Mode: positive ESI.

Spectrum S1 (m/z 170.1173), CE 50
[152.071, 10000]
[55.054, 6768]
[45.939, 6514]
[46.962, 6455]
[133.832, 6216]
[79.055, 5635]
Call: The ion is C9H16NO2+. A better scan would help confirm this. Some main peaks are unassigned, so the spectrum may be mixed. It comes off at 3.2 min.

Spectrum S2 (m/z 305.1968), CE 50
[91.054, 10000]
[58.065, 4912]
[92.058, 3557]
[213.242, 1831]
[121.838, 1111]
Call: Best ion formula, uncertain: C16H25N4O2+. The spectrum may be mixed. It comes off at 3.2 min.
Peaks: 91.054 C7H7+ | 58.065 C3H8N+

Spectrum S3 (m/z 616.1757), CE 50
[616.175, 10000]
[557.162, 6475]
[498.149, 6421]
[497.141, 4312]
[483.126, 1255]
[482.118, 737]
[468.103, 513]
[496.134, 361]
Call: Tentative formulas, best first: C28H30N3O13+ 0.40. It comes off at 3.2 min.

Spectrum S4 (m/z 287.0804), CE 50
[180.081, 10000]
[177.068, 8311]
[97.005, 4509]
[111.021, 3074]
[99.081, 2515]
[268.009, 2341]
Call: Best ion formula, uncertain: C9H21O6P2+. It comes off at 3.2 min.
Candidates for C9H20O6P2 [M+H]+, with the chance of each: CCC1(COP(C)(=O)OC)COP(C)(=O)OC1, p=0.37 | other, p=0.63
Peaks: 177.068 C7H14O3P+ | 111.021 C2H8O3P+ | 99.081 C6H11O+ | 97.005 CH6O3P+

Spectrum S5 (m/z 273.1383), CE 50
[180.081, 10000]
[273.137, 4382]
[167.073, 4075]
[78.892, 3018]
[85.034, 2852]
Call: The ion is C19H17N2+. A better scan would help confirm this. It comes off at 3.2 min.
Candidates for C19H16N2 [M+H]+, with the chance of each: 9-(2-pyridin-2-ylethyl)carbazole, c1ccc(CCn2c3ccccc3c3ccccc32)nc1, p=0.07 | 9-(2-pyridin-4-ylethyl)carbazole, c1ccc2c(c1)c1ccccc1n2CCc1ccncc1, p=0.05 | other, p=0.88
Peaks: 273.137 C19H17N2+ precursor | 180.081 C13H10N+ (loss of C6H7N) | 167.073 C12H9N+•

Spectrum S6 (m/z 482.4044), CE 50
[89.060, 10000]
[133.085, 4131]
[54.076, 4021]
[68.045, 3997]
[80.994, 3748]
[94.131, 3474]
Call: The ion is C25H56NO7+. A better scan would help confirm this. Some main peaks are unassigned, so the spectrum may be mixed. It comes off at 3.2 min.

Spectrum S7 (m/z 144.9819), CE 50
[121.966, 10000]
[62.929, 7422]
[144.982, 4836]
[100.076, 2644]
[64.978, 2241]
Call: Reads as inorganic or metal-containing ion. It comes off at 3.2 min.

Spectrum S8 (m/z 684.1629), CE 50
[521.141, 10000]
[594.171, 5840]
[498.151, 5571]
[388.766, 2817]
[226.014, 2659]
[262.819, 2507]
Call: Reads as siloxane background ion. A better scan would help confirm this. It comes off at 3.2 min.

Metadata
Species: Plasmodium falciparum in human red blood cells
Instrument: Thermo Orbitrap Exploris 240
Sample metadata: material: red blood cells; dose: 41 µM; health: infected; strain: PfD7-GFP; time: 8 h; chromatography: HILIC; Atlantis Premier BEH Z-HILIC (100 x 2.1mm, 1.7um)
Dataset: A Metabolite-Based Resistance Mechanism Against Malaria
